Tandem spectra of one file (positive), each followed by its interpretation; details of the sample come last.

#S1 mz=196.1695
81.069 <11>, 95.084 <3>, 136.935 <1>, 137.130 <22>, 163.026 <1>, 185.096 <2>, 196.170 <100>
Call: Ion formula C12H22NO+; adduct and structure open. A better scan would help confirm this. tR 4.3 min.

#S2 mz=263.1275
91.057 <3>, 119.047 <11>, 146.937 <2>, 146.986 <4>, 147.045 <100> [C9H7O2+], 148.050 <2>, 165.055 <13> [C9H9O3+]
Call: Likely formula C15H18O4 ([M+H]+, ion C15H19O4+). Confidence 0.88. tR 4.4 min.
Structure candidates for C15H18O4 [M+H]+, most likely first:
0.13 [2-[(E)-3-ethoxy-3-oxoprop-1-enyl]phenyl] butanoate, CCCC(=O)Oc1ccccc1C=CC(=O)OCC
0.05 CCOC(=O)C=Cc1ccccc1OC(=O)C(C)C
0.82 none of these

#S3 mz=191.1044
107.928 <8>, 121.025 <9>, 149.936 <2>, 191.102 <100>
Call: Likely formula C10H16O2 ([M+Na]+, ion C10H16NaO2+). tR 4.5 min.

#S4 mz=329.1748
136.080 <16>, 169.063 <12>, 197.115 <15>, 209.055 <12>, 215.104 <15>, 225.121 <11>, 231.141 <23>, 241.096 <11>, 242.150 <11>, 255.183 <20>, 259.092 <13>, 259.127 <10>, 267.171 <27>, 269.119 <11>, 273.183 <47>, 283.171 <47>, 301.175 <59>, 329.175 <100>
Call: Likely formula C20H24O4 ([M+H]+, ion C20H25O4+). tR 4.6 min.

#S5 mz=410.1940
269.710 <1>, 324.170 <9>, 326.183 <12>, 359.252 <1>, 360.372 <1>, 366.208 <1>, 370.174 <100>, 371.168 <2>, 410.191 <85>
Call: Tentative composition C22H29NNaO5+. Another ion of the same compound would help confirm this. Confidence 0.76. tR 4.7 min.

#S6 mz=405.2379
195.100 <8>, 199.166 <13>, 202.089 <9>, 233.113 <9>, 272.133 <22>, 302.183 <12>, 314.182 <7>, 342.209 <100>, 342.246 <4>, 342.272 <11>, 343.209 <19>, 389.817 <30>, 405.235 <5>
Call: Tentative composition C22H33N2O5+. A better scan would help confirm this. tR 4.7 min.

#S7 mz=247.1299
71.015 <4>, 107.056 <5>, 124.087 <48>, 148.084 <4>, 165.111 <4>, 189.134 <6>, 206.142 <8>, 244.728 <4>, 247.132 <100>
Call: Likely formula C13H20O3 ([M+Na]+, ion C13H20NaO3+). Another ion of the same compound would help confirm this. Confidence 0.89. tR 4.7 min.

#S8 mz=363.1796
189.049 <6>, 199.077 <9>, 210.128 <6>, 211.069 <9>, 217.082 <8>, 218.100 <7>, 225.097 <7>, 229.080 <14>, 230.093 <9>, 231.100 <9> [C14H15O3+], 231.133 <9>, 232.108 <16>, 244.107 <34>, 257.114 <29>, 283.163 <11>, 300.173 <100>, 301.171 <8>, 329.171 <14>
Call: Ion formula C20H27O6+; adduct and structure open. A better scan would help confirm this. Confidence 0.90. tR 4.8 min.

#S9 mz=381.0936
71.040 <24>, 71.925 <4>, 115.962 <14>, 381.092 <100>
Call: Tentative composition C19H18NaO7+. Another ion of the same compound would help confirm this. tR 4.9 min.

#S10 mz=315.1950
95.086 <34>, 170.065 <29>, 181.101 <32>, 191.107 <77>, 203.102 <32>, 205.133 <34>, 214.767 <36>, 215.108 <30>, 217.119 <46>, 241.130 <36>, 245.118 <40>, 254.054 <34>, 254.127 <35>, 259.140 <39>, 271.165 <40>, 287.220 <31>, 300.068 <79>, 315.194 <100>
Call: Tentative composition C20H27O3+. Some main peaks are unassigned, so the spectrum may be mixed. tR 5.0 min.

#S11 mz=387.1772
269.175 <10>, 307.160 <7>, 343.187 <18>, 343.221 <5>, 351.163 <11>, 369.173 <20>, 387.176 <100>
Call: Tentative composition C20H28NaO6+. tR 5.1 min.

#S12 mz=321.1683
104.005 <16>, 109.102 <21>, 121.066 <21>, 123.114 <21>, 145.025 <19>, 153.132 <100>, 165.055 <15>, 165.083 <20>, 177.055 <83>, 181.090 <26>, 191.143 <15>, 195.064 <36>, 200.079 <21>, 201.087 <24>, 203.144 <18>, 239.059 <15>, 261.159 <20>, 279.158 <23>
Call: Tentative composition C18H25O5+. A better scan would help confirm this. Some main peaks are unassigned, so the spectrum may be mixed. tR 5.2 min.

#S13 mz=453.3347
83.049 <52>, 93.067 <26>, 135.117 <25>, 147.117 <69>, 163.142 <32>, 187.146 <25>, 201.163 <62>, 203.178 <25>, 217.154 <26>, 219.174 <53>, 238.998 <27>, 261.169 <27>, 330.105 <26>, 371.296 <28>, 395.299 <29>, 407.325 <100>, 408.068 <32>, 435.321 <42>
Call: Ion formula C30H45O3+; adduct and structure open. A better scan would help confirm this. tR 5.4 min.

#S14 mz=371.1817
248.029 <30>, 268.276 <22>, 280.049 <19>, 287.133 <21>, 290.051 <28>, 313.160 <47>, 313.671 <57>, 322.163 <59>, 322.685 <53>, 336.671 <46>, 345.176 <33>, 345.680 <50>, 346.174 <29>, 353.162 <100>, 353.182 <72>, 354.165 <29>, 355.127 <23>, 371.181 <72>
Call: Tentative composition C20H28NaO5+. A better scan would help confirm this. Some main peaks are unassigned, so the spectrum may be mixed. tR 5.4 min.

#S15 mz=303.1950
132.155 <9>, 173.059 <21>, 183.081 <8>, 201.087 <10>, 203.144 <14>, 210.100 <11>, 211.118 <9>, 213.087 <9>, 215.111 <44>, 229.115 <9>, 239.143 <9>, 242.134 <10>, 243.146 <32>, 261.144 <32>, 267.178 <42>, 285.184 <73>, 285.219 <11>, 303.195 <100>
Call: Ion formula C19H27O3+; adduct and structure open. May be an in-source fragment. tR 5.5 min.

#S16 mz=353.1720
95.082 <1>, 109.102 <1> [C8H13+], 188.940 <1>, 230.142 <1>, 290.772 <1>, 302.858 <1>, 307.166 <14> [C19H24NaO2+], 308.160 <1>, 321.197 <1>, 325.183 <2>, 335.254 <1>, 353.172 <100> [C20H26NaO4+ (precursor)]
Call: Tentative composition C20H26NaO4+. A better scan would help confirm this. Confidence 0.69. tR 5.5 min.

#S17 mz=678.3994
173.061 <6> [C11H9O2+], 191.108 <5> [C12H15O2+], 197.094 <6> [C14H13O+], 205.125 <4>, 215.104 <20>, 225.130 <8>, 243.136 <12> [C16H19O2+], 245.154 <3>, 261.115 <3>, 267.174 <26> [C19H23O+], 285.183 <75> [C19H25O2+], 286.187 <6>, 289.144 <6> [C17H21O4+], 303.195 <12> [C19H27O3+], 313.176 <4>, 331.190 <100> [C20H27O4+], 332.201 <5> [C23H26NO+], 348.216 <36> [C20H30NO4+]
Call: [2M+NH4]+ of C20H26O4; a weak lead is Carnosol, CC(C)c1cc2c(c(O)c1O)C13CCCC(C)(C)C1CC2OC3=O or something close to it. Another ion of the same compound would help confirm this. Confidence 0.55. tR 5.5 min.

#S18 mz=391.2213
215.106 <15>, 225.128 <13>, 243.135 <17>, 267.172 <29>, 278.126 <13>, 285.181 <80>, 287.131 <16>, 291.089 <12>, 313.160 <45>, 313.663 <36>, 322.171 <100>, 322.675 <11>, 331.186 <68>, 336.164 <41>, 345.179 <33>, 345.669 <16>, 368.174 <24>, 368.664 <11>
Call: Mass differences fit C2H6O to 345.179. tR 5.6 min.

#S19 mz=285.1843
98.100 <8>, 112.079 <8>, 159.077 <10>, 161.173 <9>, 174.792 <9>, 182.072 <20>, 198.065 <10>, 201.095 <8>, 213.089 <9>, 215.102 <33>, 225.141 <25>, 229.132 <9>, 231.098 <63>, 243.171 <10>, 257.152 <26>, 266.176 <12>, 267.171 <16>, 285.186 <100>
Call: Tentative composition C19H25O2+. May be an in-source fragment. tR 5.6 min.

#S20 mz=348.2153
173.059 <12> [C11H9O2+], 181.087 <4> [C10H13O3+], 187.071 <4>, 191.107 <6> [C12H15O2+], 203.109 <4>, 215.104 <14>, 217.118 <6>, 225.124 <16>, 229.118 <5>, 239.192 <4>, 243.135 <7>, 257.116 <5>, 261.115 <3>, 263.135 <4>, 267.173 <17> [C19H23O+], 285.183 <100> [C19H25O2+], 303.205 <4>, 331.191 <61> [C20H27O4+]
Call: Tentative composition C20H30NO4+. Another ion of the same compound would help confirm this. Confidence 0.61. tR 5.6 min.

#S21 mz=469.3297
163.150 <12>, 187.111 <16> [C13H15O+], 196.123 <12>, 213.162 <13> [C16H21+], 253.791 <3>, 323.296 <6> [C21H39O2+], 339.303 <10> [C25H39+], 405.306 <10>, 423.322 <11> [C29H43O2+], 469.332 <100> [C30H45O4+ (precursor)]
Call: Tentative composition C30H45O4+. Confidence 0.72. tR 5.7 min.

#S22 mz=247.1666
124.088 <100>, 147.115 <17> [C11H15+], 159.118 <8> [C12H15+], 189.115 <10>, 201.092 <3>, 201.163 <29> [C15H21+], 229.157 <7> [C16H21O+], 229.211 <11>, 230.136 <8>
Call: Tentative composition C16H23O2+. Confidence 0.77. tR 5.7 min.

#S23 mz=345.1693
95.086 <5> [C7H11+], 141.949 <4>, 179.079 <5>, 186.068 <5>, 187.114 <13>, 199.078 <10>, 201.090 <22> [C13H13O2+], 215.074 <6>, 241.128 <15>, 243.101 <8> [C15H15O3+], 253.114 <5>, 253.155 <5>, 258.964 <5>, 281.154 <18> [C19H21O2+], 285.144 <7>, 299.161 <100> [C19H23O3+], 301.179 <12> [C19H25O3+], 345.164 <9>
Call: Likely formula C20H24O5 ([M+H]+, ion C20H25O5+). Confidence 0.77. tR 5.8 min.

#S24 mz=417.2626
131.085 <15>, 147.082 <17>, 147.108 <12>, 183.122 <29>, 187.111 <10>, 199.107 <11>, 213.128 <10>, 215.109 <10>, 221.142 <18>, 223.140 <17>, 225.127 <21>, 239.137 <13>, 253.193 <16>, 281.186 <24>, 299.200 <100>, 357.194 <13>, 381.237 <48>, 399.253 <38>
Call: Tentative composition C25H37O5+. tR 5.8 min.

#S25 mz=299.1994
97.099 <19>, 109.099 <16>, 150.050 <10>, 179.097 <11>, 183.081 <10> [C13H11O+], 185.098 <14>, 188.083 <9>, 200.076 <9>, 203.108 <100> [C13H15O2+], 206.799 <8>, 215.105 <31> [C14H15O2+], 239.100 <10>, 243.137 <25> [C16H19O2+], 256.067 <9>, 256.178 <10>, 257.118 <11>, 281.192 <14> [C20H25O+], 299.198 <45> [C20H27O2+ (precursor)]
Call: Tentative composition C20H27O2+. Confidence 0.57. tR 5.8 min.

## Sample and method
Organism: Rosmarinus officinalis
MS platform: Maxis II qTOF
Run details: method: Maxis II qTOF; material: leaf; setting: plant zone 2
Study: Rosmarinus officinalis - Rosemary plant - 3D molecular cartography
Tags: Rosmary, 3d molecular cartography
MassIVE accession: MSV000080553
